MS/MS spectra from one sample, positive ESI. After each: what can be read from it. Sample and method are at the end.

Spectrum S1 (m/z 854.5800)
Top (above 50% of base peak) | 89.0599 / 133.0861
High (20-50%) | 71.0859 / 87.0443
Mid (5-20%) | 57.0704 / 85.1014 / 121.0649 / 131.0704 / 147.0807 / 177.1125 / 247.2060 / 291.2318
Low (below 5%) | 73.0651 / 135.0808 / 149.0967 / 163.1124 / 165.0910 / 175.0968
Tentatively CCCCCCCCCc1ccc(OCCOCCOCCOCCOCCOCCOCCOCCOCCOCCOCCOCCOCCOCCO)cc1 or a related isomer (C43H80O15, [M+NH4]+). Likely class: Phenol ethers. Eluted at 6.8 min.
Chance of each structure for C43H80O15 [M+NH4]+: CCCCCCCCCc1ccc(OCCOCCOCCOCCOCCOCCOCCOCCOCCOCCOCCOCCOCCOCCO)cc1, p=33% | CCC(C)CCC(CC)c1ccc(OCCOCCOCCOCCOCCOCCOCCOCCOCCOCCOCCOCCOCCOCCO)cc1, p=6% | CCCCCCC(C)(C)c1ccc(OCCOCCOCCOCCOCCOCCOCCOCCOCCOCCOCCOCCOCCOCCO)cc1, p=4% | other, p=57%
Assigned peaks: 57.0704 C4H9+ | 71.0859 C5H11+ | 73.0651 C4H9O+ | 85.1014 C6H13+ | 87.0443 C4H7O2+ | 89.0599 C4H9O2+ | 121.0649 C8H9O+ | 131.0704 C6H11O3+ | 147.0807 C10H11O+ | 149.0967 C10H13O+ | 175.0968 C8H15O4+ | 177.1125 C8H17O4+ | 247.2060 C17H27O+ | 291.2318 C19H31O2+

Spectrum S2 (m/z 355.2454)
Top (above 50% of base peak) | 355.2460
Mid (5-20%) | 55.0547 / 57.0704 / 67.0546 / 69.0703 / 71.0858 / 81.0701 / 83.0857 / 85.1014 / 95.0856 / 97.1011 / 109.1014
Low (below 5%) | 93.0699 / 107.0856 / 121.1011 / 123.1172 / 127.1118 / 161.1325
Ion formula probably C18H36NaO5+. Eluted at 6.8 min.
Assigned peaks: 55.0547 C4H7+ | 57.0704 C4H9+ | 67.0546 C5H7+ | 69.0703 C5H9+ | 71.0858 C5H11+ | 81.0701 C6H9+ | 83.0857 C6H11+ | 85.1014 C6H13+ | 93.0699 C7H9+ | 95.0856 C7H11+ | 97.1011 C7H13+ | 107.0856 C8H11+ | 109.1014 C8H13+ | 123.1172 C9H15+ | 127.1118 C8H15O+ | 161.1325 C12H17+ | 355.2460 precursor

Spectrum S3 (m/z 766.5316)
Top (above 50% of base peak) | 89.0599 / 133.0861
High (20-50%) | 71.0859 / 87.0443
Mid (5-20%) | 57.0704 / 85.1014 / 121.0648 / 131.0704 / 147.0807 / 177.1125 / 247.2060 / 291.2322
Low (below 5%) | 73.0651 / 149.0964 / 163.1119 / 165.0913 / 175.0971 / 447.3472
Tentatively CCCCCCCCCc1ccc(OCCOCCOCCOCCOCCOCCOCCOCCOCCOCCOCCOCCO)cc1 or a related isomer (C39H72O13, [M+NH4]+). Eluted at 6.8 min.
Chance of each structure for C39H72O13 [M+NH4]+: CCCCCCCCCc1ccc(OCCOCCOCCOCCOCCOCCOCCOCCOCCOCCOCCOCCO)cc1, p=33% | CCCCCCC(C)(C)c1ccc(OCCOCCOCCOCCOCCOCCOCCOCCOCCOCCOCCOCCO)cc1, p=4% | other, p=63%
Assigned peaks: 57.0704 C4H9+ | 71.0859 C5H11+ | 85.1014 C6H13+ | 87.0443 C4H7O2+ | 89.0599 C4H9O2+ | 121.0648 C8H9O+ | 131.0704 C6H11O3+ | 147.0807 C10H11O+ | 149.0964 C10H13O+ | 165.0913 C10H13O2+ | 175.0971 C8H15O4+ | 177.1125 C8H17O4+ | 247.2060 C17H27O+ | 291.2322 C19H31O2+

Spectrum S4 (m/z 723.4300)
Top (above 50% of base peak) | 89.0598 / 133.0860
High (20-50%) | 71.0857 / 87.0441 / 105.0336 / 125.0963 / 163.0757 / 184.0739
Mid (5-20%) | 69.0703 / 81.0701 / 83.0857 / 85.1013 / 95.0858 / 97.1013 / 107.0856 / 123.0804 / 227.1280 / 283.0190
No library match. Candidate ion formulas, none certain: C39H63O12+ (score 0.60, explains 96%). Top candidate: [M+H]+ of C39H62O12. Assuming C39H63O12+: peaks explained: 227.1280 C12H19O4+, 163.0757 C10H11O2+, 123.0804 C8H11O+, 107.0856 C8H11+, 105.0336 C7H5O+, 97.1013 C7H13+, 95.0858 C7H11+, 89.0598 C4H9O2+, 87.0441 C4H7O2+, 85.1013 C6H13+, 83.0857 C6H11+, 81.0701 C6H9+, 71.0857 C5H11+, 69.0703 C5H9+. Eluted at 6.4 min.

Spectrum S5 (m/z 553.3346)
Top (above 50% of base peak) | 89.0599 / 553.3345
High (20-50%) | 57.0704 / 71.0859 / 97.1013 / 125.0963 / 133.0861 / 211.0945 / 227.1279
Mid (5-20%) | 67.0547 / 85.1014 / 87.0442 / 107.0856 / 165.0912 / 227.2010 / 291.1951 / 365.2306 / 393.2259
Ion formula probably C28H50NaO9+. Eluted at 6.8 min.
Assigned peaks: 57.0704 C4H9+ | 67.0547 C5H7+ | 71.0859 C5H11+ | 85.1014 C6H13+ | 87.0442 C4H7O2+ | 89.0599 C4H9O2+ | 97.1013 C7H13+ | 107.0856 C8H11+ | 165.0912 C10H13O2+ | 211.0945 C9H16NaO4+ | 227.1279 C12H19O4+ | 227.2010 C14H27O2+ | 291.1951 C18H27O3+ | 365.2306 C19H34NaO5+ | 393.2259 C20H34NaO6+ | 553.3345 precursor

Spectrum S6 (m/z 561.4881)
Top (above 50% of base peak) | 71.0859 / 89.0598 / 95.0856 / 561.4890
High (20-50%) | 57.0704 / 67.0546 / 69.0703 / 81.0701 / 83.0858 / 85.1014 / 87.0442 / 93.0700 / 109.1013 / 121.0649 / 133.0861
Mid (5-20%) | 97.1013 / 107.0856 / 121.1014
Ion formula probably C36H65O4+. Eluted at 6.7 min.
Assigned peaks: 57.0704 C4H9+ | 67.0546 C5H7+ | 69.0703 C5H9+ | 71.0859 C5H11+ | 81.0701 C6H9+ | 83.0858 C6H11+ | 85.1014 C6H13+ | 87.0442 C4H7O2+ | 93.0700 C7H9+ | 95.0856 C7H11+ | 97.1013 C7H13+ | 107.0856 C8H11+ | 109.1013 C8H13+ | 121.0649 C8H9O+ | 561.4890 precursor

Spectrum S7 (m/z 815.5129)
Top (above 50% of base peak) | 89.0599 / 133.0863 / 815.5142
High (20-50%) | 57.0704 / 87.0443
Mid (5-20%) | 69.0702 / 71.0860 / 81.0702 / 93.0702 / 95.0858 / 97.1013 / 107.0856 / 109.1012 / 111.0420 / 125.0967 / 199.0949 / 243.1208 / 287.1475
[M+Na]+ of C41H76O14; best candidate, uncertain: CCCCCCCCCc1ccc(OCCOCCOCCOCCOCCOCCOCCOCCOCCOCCOCCOCCOCCO)cc1. Eluted at 6.8 min.
Chance of each structure for C41H76O14 [M+Na]+: CCCCCCCCCc1ccc(OCCOCCOCCOCCOCCOCCOCCOCCOCCOCCOCCOCCOCCO)cc1, p=50% | other, p=50%
Assigned peaks: 57.0704 C4H9+ | 69.0702 C5H9+ | 71.0860 C5H11+ | 81.0702 C6H9+ | 87.0443 C4H7O2+ | 89.0599 C4H9O2+ | 93.0702 C7H9+ | 95.0858 C7H11+ | 97.1013 C7H13+ | 107.0856 C8H11+ | 109.1012 C8H13+ | 111.0420 C4H8NaO2+ | 199.0949 C8H16NaO4+ | 243.1208 C10H20NaO5+ | 287.1475 C12H24NaO6+ | 815.5142 precursor

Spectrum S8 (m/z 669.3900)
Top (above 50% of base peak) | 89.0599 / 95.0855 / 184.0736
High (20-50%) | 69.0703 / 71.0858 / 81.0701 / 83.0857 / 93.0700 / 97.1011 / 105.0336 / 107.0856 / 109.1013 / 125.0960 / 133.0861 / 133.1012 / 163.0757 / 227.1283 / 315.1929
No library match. Formula: undetermined. Fragments with one fitting formula: 109.1013 C8H13+, 107.0856 C8H11+, 97.1011 C7H13+, 95.0855 C7H11+, 93.0700 C7H9+, 89.0599 C4H9O2+, 83.0857 C6H11+, 81.0701 C6H9+, 71.0858 C5H11+, 69.0703 C5H9+. Possible markers: 89.0599 (polyethylene glycol unit). Eluted at 6.4 min.

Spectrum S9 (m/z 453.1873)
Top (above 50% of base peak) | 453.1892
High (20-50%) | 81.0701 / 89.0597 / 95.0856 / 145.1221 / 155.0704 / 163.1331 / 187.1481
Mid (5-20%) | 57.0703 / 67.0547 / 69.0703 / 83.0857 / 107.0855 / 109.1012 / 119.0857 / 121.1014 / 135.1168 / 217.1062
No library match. Candidate ion formulas, none certain: C21H29N2O9+ (score 0.23, explains 96%). Fragments with one fitting formula: 163.1331 C8H19O3+, 155.0704 C8H11O3+, 135.1168 C10H15+, 119.0857 C9H11+, 109.1012 C8H13+, 107.0855 C8H11+, 95.0856 C7H11+, 89.0597 C4H9O2+, 83.0857 C6H11+, 81.0701 C6H9+, 69.0703 C5H9+, 67.0547 C5H7+, 57.0703 C4H9+. Possible markers: 89.0597 (polyethylene glycol unit). Eluted at 6.5 min.

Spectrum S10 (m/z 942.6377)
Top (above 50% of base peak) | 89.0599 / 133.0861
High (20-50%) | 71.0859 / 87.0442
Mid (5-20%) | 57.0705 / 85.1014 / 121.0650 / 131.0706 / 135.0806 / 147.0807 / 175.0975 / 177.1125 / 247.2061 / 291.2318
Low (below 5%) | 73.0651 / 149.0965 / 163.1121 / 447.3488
Tentatively CCCCCCCCCc1ccc(OCCOCCOCCOCCOCCOCCOCCOCCOCCOCCOCCOCCOCCOCCOCCOCCO)cc1 or a related isomer (C47H88O17, [M+NH4]+). Eluted at 6.7 min.
Chance of each structure for C47H88O17 [M+NH4]+: CCCCCCCCCc1ccc(OCCOCCOCCOCCOCCOCCOCCOCCOCCOCCOCCOCCOCCOCCOCCOCCO)cc1, p=37% | CCCCCCC(C)(C)c1ccc(OCCOCCOCCOCCOCCOCCOCCOCCOCCOCCOCCOCCOCCOCCOCCOCCO)cc1, p=7% | CCCCCC(C)(CC)c1ccc(OCCOCCOCCOCCOCCOCCOCCOCCOCCOCCOCCOCCOCCOCCOCCOCCO)cc1, p=6% | CCCC(C)(CC(C)C)c1ccc(OCCOCCOCCOCCOCCOCCOCCOCCOCCOCCOCCOCCOCCOCCOCCOCCO)cc1, p=6% | other, p=44%
Assigned peaks: 57.0705 C4H9+ | 71.0859 C5H11+ | 73.0651 C4H9O+ | 85.1014 C6H13+ | 87.0442 C4H7O2+ | 89.0599 C4H9O2+ | 121.0650 C8H9O+ | 131.0706 C6H11O3+ | 135.0806 C9H11O+ | 147.0807 C10H11O+ | 149.0965 C10H13O+ | 175.0975 C8H15O4+ | 177.1125 C8H17O4+ | 247.2061 C17H27O+ | 291.2318 C19H31O2+

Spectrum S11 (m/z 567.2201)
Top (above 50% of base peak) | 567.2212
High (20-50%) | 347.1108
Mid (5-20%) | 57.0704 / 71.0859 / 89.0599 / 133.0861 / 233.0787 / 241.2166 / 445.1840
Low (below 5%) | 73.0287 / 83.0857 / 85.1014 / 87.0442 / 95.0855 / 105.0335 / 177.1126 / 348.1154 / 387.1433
Likely formula C29H36O10 ([M+Na]+, ion C29H36NaO10+). Eluted at 6.8 min.
Chance of each structure for C29H36O10 [M+Na]+: 10-Deacetylbaccatin III, CC(=O)OC12COC1CC(O)C1(C)C(=O)C(O)C3=C(C)C(O)CC(O)(C(OC(=O)c4ccccc4)C21)C3(C)C, p=23% | C=C(C)C12OC3(C)OC1C1C(O)C(C)(O)C(O)C4(O)C(O)C(C)=CC4C1(O3)C(C)C2OC(=O)c1ccccc1, p=7% | other, p=70%
Assigned peaks: 57.0704 C4H9+ | 71.0859 C5H11+ | 73.0287 C3H5O2+ | 83.0857 C6H11+ | 85.1014 C6H13+ | 87.0442 C4H7O2+ | 89.0599 C4H9O2+ | 95.0855 C7H11+ | 105.0335 C7H5O+ | 177.1126 C8H17O4+ | 233.0787 C11H14NaO4+ | 241.2166 C15H29O2+ | 347.1108 C16H20NaO7+ | 445.1840 C22H30NaO8+ | 567.2212 precursor

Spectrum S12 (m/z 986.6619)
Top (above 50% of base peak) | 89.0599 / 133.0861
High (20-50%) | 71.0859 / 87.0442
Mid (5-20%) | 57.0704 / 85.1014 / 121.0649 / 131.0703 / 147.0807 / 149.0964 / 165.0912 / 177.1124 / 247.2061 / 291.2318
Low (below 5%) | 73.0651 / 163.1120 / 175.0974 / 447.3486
Tentatively CCCCCCCCCc1ccc(OCCOCCOCCOCCOCCOCCOCCOCCOCCOCCOCCOCCOCCOCCOCCOCCOCCO)cc1 or a related isomer (C49H92O18, [M+NH4]+). Likely class: Phenol ethers. Eluted at 6.7 min.
Chance of each structure for C49H92O18 [M+NH4]+: CCCCCCCCCc1ccc(OCCOCCOCCOCCOCCOCCOCCOCCOCCOCCOCCOCCOCCOCCOCCOCCOCCO)cc1, p=37% | CCCCCCC(C)(C)c1ccc(OCCOCCOCCOCCOCCOCCOCCOCCOCCOCCOCCOCCOCCOCCOCCOCCOCCO)cc1, p=8% | CCCCCC(C)(CC)c1ccc(OCCOCCOCCOCCOCCOCCOCCOCCOCCOCCOCCOCCOCCOCCOCCOCCOCCO)cc1, p=7% | other, p=48%
Assigned peaks: 57.0704 C4H9+ | 71.0859 C5H11+ | 73.0651 C4H9O+ | 85.1014 C6H13+ | 87.0442 C4H7O2+ | 89.0599 C4H9O2+ | 121.0649 C8H9O+ | 131.0703 C6H11O3+ | 147.0807 C10H11O+ | 149.0964 C10H13O+ | 163.1120 C11H15O+ | 165.0912 C10H13O2+ | 175.0974 C8H15O4+ | 177.1124 C8H17O4+ | 247.2061 C17H27O+ | 291.2318 C19H31O2+ | 447.3486 C28H47O4+

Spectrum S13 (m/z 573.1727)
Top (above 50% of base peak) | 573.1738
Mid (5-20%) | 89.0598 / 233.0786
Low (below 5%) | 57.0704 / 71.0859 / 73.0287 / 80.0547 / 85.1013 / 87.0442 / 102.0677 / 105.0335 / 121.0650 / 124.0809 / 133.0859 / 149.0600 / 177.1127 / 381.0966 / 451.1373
Likely formula C30H30O10 ([M+Na]+, ion C30H30NaO10+). Eluted at 6.5 min.
Chance of each structure for C30H30O10 [M+Na]+: O=C(OCCOCCOC(=O)c1ccccc1C(=O)OCCOCCOC(=O)c1ccccc1)c1ccccc1 (in silico), p=19% | other, p=81%
Assigned peaks: 57.0704 C4H9+ | 71.0859 C5H11+ | 73.0287 C3H5O2+ | 85.1013 C6H13+ | 87.0442 C4H7O2+ | 89.0598 C4H9O2+ | 105.0335 C7H5O+ | 121.0650 C8H9O+ | 149.0600 C9H9O2+ | 177.1127 C8H17O4+ | 233.0786 C11H14NaO4+ | 381.0966 C21H17O7+ | 573.1738 precursor

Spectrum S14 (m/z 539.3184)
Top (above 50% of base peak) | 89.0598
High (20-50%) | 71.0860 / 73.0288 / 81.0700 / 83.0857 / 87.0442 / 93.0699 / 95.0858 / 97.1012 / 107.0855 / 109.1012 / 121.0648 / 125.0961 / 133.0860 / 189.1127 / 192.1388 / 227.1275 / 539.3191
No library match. Formula: undetermined. Fragments with one fitting formula: 121.0648 C8H9O+, 109.1012 C8H13+, 107.0855 C8H11+, 97.1012 C7H13+, 95.0858 C7H11+, 93.0699 C7H9+, 89.0598 C4H9O2+, 87.0442 C4H7O2+, 83.0857 C6H11+, 81.0700 C6H9+, 73.0288 C3H5O2+, 71.0860 C5H11+. Possible markers: 89.0598 (polyethylene glycol unit). Eluted at 6.5 min.

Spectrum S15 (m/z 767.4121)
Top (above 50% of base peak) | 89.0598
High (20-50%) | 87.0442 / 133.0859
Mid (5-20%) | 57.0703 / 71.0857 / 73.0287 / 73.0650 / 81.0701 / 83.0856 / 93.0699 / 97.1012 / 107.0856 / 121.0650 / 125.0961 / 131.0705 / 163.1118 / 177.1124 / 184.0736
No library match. Formula: undetermined. Fragments with one fitting formula: 163.1118 C11H15O+, 131.0705 C6H11O3+, 121.0650 C8H9O+, 107.0856 C8H11+, 97.1012 C7H13+, 93.0699 C7H9+, 89.0598 C4H9O2+, 87.0442 C4H7O2+, 83.0856 C6H11+, 81.0701 C6H9+, 73.0650 C4H9O+, 73.0287 C3H5O2+, 71.0857 C5H11+, 57.0703 C4H9+. Possible markers: 89.0598 (polyethylene glycol unit). Eluted at 6.5 min.

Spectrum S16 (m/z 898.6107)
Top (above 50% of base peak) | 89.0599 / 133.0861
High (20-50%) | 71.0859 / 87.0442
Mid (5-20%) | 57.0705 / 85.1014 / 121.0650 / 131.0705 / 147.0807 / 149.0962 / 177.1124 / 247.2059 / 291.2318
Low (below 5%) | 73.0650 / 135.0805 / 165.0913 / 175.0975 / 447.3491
Tentatively CCCCCCCCCc1ccc(OCCOCCOCCOCCOCCOCCOCCOCCOCCOCCOCCOCCOCCOCCOCCO)cc1 or a related isomer (C45H84O16, [M+NH4]+). Eluted at 6.8 min.
Chance of each structure for C45H84O16 [M+NH4]+: CCCCCCCCCc1ccc(OCCOCCOCCOCCOCCOCCOCCOCCOCCOCCOCCOCCOCCOCCOCCO)cc1, p=39% | CCC(C)CCC(CC)c1ccc(OCCOCCOCCOCCOCCOCCOCCOCCOCCOCCOCCOCCOCCOCCOCCO)cc1, p=4% | other, p=57%
Assigned peaks: 57.0705 C4H9+ | 71.0859 C5H11+ | 73.0650 C4H9O+ | 85.1014 C6H13+ | 87.0442 C4H7O2+ | 89.0599 C4H9O2+ | 121.0650 C8H9O+ | 131.0705 C6H11O3+ | 135.0805 C9H11O+ | 147.0807 C10H11O+ | 149.0962 C10H13O+ | 175.0975 C8H15O4+ | 177.1124 C8H17O4+ | 247.2059 C17H27O+ | 291.2318 C19H31O2+ | 447.3491 C28H47O4+

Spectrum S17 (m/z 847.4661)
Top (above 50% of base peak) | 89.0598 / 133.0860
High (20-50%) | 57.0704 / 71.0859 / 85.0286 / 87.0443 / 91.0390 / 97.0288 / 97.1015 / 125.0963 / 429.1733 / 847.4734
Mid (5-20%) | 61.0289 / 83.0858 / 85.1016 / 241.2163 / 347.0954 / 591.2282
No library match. Formula: undetermined. Fragments with one fitting formula: 97.1015 C7H13+, 97.0288 C5H5O2+, 91.0390 C3H7O3+, 89.0598 C4H9O2+, 87.0443 C4H7O2+, 85.1016 C6H13+, 85.0286 C4H5O2+, 83.0858 C6H11+, 71.0859 C5H11+, 61.0289 C2H5O2+, 57.0704 C4H9+. Possible markers: 89.0598 (polyethylene glycol unit). Eluted at 6.8 min.

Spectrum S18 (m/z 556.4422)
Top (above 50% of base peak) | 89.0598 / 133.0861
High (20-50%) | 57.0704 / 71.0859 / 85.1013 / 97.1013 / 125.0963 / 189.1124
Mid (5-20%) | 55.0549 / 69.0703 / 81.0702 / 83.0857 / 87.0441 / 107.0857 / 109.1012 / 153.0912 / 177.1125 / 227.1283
Tentatively Octaethylene glycol monododecyl ether, CCCCCCCCCCCCOCCOCCOCCOCCOCCOCCOCCOCCO or a related isomer (C28H58O9, [M+NH4]+). Eluted at 6.8 min.
Chance of each structure for C28H58O9 [M+NH4]+: Octaethylene glycol monododecyl ether, CCCCCCCCCCCCOCCOCCOCCOCCOCCOCCOCCOCCO, p=27% | other, p=73%
Assigned peaks: 55.0549 C4H7+ | 57.0704 C4H9+ | 69.0703 C5H9+ | 71.0859 C5H11+ | 81.0702 C6H9+ | 83.0857 C6H11+ | 85.1013 C6H13+ | 87.0441 C4H7O2+ | 89.0598 C4H9O2+ | 97.1013 C7H13+ | 107.0857 C8H11+ | 109.1012 C8H13+ | 153.0912 C9H13O2+ | 177.1125 C8H17O4+ | 189.1124 C9H17O4+ | 227.1283 C12H19O4+

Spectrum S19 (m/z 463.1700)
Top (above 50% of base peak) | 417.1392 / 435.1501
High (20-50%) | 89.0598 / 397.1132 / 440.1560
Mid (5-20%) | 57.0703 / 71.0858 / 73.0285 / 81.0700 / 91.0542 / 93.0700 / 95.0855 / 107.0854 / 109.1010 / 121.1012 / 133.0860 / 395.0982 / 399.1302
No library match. Formula: undetermined. Fragments with one fitting formula: 109.1010 C8H13+, 107.0854 C8H11+, 95.0855 C7H11+, 93.0700 C7H9+, 91.0542 C7H7+, 89.0598 C4H9O2+, 81.0700 C6H9+, 73.0285 C3H5O2+, 71.0858 C5H11+, 57.0703 C4H9+. Possible markers: 89.0598 (polyethylene glycol unit). Eluted at 6.5 min.

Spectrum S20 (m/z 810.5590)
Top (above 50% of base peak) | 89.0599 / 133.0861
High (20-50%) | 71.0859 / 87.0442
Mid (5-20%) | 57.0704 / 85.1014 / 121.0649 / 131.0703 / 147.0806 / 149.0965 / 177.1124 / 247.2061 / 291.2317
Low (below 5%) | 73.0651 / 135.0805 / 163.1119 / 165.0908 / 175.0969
Tentatively CCCCCCCCCc1ccc(OCCOCCOCCOCCOCCOCCOCCOCCOCCOCCOCCOCCOCCO)cc1 or a related isomer (C41H76O14, [M+NH4]+). Eluted at 6.8 min.
Chance of each structure for C41H76O14 [M+NH4]+: CCCCCCCCCc1ccc(OCCOCCOCCOCCOCCOCCOCCOCCOCCOCCOCCOCCOCCO)cc1, p=23% | CCCCCCC(C)(C)c1ccc(OCCOCCOCCOCCOCCOCCOCCOCCOCCOCCOCCOCCOCCO)cc1, p=5% | CCC(C)CCC(CC)c1ccc(OCCOCCOCCOCCOCCOCCOCCOCCOCCOCCOCCOCCOCCO)cc1, p=5% | CCCCCC(C)(CC)c1ccc(OCCOCCOCCOCCOCCOCCOCCOCCOCCOCCOCCOCCOCCO)cc1, p=3% | other, p=64%
Assigned peaks: 57.0704 C4H9+ | 71.0859 C5H11+ | 73.0651 C4H9O+ | 85.1014 C6H13+ | 87.0442 C4H7O2+ | 89.0599 C4H9O2+ | 121.0649 C8H9O+ | 131.0703 C6H11O3+ | 135.0805 C9H11O+ | 147.0806 C10H11O+ | 149.0965 C10H13O+ | 165.0908 C10H13O2+ | 175.0969 C8H15O4+ | 177.1124 C8H17O4+ | 247.2061 C17H27O+ | 291.2317 C19H31O2+

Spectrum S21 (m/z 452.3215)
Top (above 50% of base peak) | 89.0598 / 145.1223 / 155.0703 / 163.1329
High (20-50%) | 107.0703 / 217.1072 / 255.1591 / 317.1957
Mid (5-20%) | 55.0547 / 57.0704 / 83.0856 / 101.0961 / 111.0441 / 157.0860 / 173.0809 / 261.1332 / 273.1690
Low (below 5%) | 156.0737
Likely Bis[2-(2-butoxyethoxy)ethyl] hexandioate, CCCCOCCOCCOC(=O)CCCCC(=O)OCCOCCOCCCC (C22H42O8, [M+NH4]+). Eluted at 6.4 min.
Chance of each structure for C22H42O8 [M+NH4]+: Bis[2-(2-butoxyethoxy)ethyl] hexandioate, CCCCOCCOCCOC(=O)CCCCC(=O)OCCOCCOCCCC, p=71% | bis[2-(2-butoxyethoxy)ethyl] 2-propylpropanedioate, CCCCOCCOCCOC(=O)C(CCC)C(=O)OCCOCCOCCCC, p=3% | other, p=26%
Assigned peaks: 55.0547 C4H7+ | 57.0704 C4H9+ (*CCCC) | 83.0856 C6H11+ | 89.0598 C4H9O2+ | 101.0961 C6H13O+ (*CCOCCCC) | 107.0703 C4H11O3+ | 111.0441 C6H7O2+ | 145.1223 C8H17O2+ (*CCOCCOCCCC) | 155.0703 C8H11O3+ | 157.0860 C8H13O3+ | 163.1329 C8H19O3+ (*OCCOCCOCCCC) | 173.0809 C8H13O4+ | 217.1072 C10H17O5+

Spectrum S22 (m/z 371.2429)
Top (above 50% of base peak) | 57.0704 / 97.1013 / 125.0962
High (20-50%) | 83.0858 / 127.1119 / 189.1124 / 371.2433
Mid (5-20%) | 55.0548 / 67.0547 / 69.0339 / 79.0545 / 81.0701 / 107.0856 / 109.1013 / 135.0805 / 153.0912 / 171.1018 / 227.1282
Ion formula probably C20H35O6+. Eluted at 6.8 min.
Assigned peaks: 55.0548 C4H7+ | 57.0704 C4H9+ | 67.0547 C5H7+ | 69.0339 C4H5O+ | 79.0545 C6H7+ | 81.0701 C6H9+ | 83.0858 C6H11+ | 97.1013 C7H13+ | 107.0856 C8H11+ | 109.1013 C8H13+ | 127.1119 C8H15O+ | 135.0805 C9H11O+ | 153.0912 C9H13O2+ | 171.1018 C9H15O3+ | 189.1124 C9H17O4+ | 227.1282 C12H19O4+ | 371.2433 precursor

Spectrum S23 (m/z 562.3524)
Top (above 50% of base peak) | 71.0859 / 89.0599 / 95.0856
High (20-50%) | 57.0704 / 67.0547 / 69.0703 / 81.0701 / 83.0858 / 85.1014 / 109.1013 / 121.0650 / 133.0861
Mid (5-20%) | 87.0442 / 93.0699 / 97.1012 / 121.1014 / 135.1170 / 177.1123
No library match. Formula: undetermined. Fragments with one fitting formula: 135.1170 C10H15+, 121.0650 C8H9O+, 109.1013 C8H13+, 97.1012 C7H13+, 95.0856 C7H11+, 93.0699 C7H9+, 89.0599 C4H9O2+, 87.0442 C4H7O2+, 85.1014 C6H13+, 83.0858 C6H11+, 81.0701 C6H9+, 71.0859 C5H11+, 69.0703 C5H9+, 67.0547 C5H7+, 57.0704 C4H9+. Possible markers: 89.0599 (polyethylene glycol unit). Eluted at 6.7 min.

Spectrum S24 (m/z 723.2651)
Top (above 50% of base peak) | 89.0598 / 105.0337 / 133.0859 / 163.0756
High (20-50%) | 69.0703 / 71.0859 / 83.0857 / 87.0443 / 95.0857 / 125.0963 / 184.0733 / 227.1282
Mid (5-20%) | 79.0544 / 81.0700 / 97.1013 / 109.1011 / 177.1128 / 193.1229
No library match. Candidate ion formulas, none certain: C38H43O14+ (score 0.59, explains 100%); C26H47N2O21+ (score 0.14, explains 100%). Top candidate: [M+H]+ of C38H42O14. Assuming C38H43O14+: assigned ions: 227.1282 C12H19O4+, 193.1229 C12H17O2+, 177.1128 C8H17O4+, 163.0756 C10H11O2+, 109.1011 C8H13+, 105.0337 C7H5O+, 97.1013 C7H13+, 95.0857 C7H11+, 89.0598 C4H9O2+, 87.0443 C4H7O2+, 83.0857 C6H11+, 81.0700 C6H9+, 79.0544 C6H7+, 71.0859 C5H11+, 69.0703 C5H9+. Eluted at 6.4 min.

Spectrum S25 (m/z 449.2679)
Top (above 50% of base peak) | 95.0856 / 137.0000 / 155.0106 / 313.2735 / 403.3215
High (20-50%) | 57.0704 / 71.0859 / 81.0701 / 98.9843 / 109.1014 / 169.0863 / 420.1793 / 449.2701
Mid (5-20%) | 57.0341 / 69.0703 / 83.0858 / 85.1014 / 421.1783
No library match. Formula: undetermined. Fragments with one fitting formula: 109.1014 C8H13+, 95.0856 C7H11+, 85.1014 C6H13+, 83.0858 C6H11+, 81.0701 C6H9+, 71.0859 C5H11+, 69.0703 C5H9+, 57.0704 C4H9+, 57.0341 C3H5O+. Eluted at 6.4 min.

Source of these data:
Organism: Homo sapiens
Instrument: Q Exactive
Run details: method: C18 RP-UHPLC Q Exactive positive; material: feces; swab type: S3; extract: 90% methanol
Project: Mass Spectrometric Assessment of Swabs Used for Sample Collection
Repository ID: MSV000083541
